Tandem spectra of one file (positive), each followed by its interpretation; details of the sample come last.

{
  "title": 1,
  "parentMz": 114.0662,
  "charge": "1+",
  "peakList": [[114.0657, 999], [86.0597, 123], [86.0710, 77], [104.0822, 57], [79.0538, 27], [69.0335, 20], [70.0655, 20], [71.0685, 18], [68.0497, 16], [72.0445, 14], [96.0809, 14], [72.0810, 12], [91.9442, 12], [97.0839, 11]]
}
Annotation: Fragments with one fitting formula: 86.0710 C3H8N3+, 86.0597 C4H8NO+, 72.0445 C3H6NO+, 70.0655 C4H8N+, 69.0335 C4H5O+, 68.0497 C4H6N+. Formula: undetermined. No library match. RT = 3.9 min

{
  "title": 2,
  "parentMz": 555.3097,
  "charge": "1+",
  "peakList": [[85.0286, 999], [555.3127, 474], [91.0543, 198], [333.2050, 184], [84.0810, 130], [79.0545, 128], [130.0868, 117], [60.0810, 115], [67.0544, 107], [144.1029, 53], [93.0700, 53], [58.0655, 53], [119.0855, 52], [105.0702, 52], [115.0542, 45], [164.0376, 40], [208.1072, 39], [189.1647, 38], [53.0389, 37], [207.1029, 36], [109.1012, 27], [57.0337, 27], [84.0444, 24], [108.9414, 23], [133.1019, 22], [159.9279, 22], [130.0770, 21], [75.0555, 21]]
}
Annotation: Fragments with one fitting formula: 119.0855 C9H11+, 105.0702 C8H9+, 93.0700 C7H9+, 91.0543 C7H7+, 85.0286 C4H5O2+, 84.0810 C5H10N+, 79.0545 C6H7+, 67.0544 C5H7+, 60.0810 C3H10N+, 58.0655 C3H8N+. Formula: undetermined. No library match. RT = 3.9 min

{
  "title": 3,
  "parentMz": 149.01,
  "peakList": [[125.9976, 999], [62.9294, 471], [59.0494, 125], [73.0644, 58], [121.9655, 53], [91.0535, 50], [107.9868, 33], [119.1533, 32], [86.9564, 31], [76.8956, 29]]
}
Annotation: Formula: undetermined. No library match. RT = 3.9 min

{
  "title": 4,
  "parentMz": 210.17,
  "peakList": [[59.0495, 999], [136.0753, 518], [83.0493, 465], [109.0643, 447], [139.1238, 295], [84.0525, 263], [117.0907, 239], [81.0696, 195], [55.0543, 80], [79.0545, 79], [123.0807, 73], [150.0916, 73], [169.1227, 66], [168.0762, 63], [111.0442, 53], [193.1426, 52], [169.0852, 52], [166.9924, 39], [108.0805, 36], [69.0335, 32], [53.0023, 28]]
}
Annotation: Formula: undetermined. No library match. RT = 3.9 min

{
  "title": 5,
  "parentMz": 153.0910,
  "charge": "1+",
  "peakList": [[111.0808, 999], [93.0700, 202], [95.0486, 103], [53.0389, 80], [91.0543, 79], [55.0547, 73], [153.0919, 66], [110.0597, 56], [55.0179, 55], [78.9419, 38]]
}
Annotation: Fragments with one fitting formula: 111.0808 C7H11O+, 110.0597 C6H8NO+, 93.0700 C7H9+, 91.0543 C7H7+, 55.0547 C4H7+, 55.0179 C3H3O+, 53.0389 C4H5+. Formula: undetermined. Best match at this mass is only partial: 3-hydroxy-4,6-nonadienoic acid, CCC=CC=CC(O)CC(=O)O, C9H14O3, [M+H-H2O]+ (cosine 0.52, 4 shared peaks). RT = 4.0 min

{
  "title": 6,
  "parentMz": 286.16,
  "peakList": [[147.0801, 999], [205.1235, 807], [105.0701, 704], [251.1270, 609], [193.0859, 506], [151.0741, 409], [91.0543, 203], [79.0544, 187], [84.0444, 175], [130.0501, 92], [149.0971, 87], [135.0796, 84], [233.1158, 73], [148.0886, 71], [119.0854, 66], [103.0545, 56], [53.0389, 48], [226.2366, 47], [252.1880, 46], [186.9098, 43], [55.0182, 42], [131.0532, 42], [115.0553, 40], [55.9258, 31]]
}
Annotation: Fragments with one fitting formula: 119.0854 C9H11+, 105.0701 C8H9+, 103.0545 C8H7+, 91.0543 C7H7+, 84.0444 C4H6NO+, 79.0544 C6H7+. Formula: undetermined. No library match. RT = 4.0 min

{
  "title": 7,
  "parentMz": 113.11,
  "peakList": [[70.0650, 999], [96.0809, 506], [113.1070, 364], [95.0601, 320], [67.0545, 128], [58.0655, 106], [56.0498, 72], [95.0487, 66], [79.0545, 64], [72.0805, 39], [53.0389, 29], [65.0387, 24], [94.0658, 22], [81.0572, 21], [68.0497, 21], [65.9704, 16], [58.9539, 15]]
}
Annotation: Formula: undetermined. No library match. RT = 4.0 min

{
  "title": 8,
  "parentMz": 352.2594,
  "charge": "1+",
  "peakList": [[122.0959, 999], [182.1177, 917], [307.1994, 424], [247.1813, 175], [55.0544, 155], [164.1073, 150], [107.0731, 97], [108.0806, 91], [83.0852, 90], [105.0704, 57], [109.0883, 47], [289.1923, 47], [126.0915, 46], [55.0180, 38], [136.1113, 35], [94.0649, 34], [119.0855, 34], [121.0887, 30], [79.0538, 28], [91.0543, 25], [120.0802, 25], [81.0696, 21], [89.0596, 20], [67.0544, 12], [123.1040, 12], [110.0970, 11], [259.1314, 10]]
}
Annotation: Fragments with one fitting formula: 164.1073 C10H14NO+, 108.0806 C7H10N+, 83.0852 C6H11+, 55.0544 C4H7+. Formula: undetermined. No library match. RT = 4.0 min

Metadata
Source: Homo sapiens
Mass spectrometer: Q Exactive
Preparation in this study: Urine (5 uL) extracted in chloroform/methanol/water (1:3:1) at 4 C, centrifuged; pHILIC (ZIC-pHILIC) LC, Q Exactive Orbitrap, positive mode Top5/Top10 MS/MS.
Method: pHILIC, Q Exactive, positive mode MS/MS
Extract: chloroform/methanol/water (1:3:1)
Smoking: NonSmoker
Material: urine
Clinical group: resistant hypertension patients
Project: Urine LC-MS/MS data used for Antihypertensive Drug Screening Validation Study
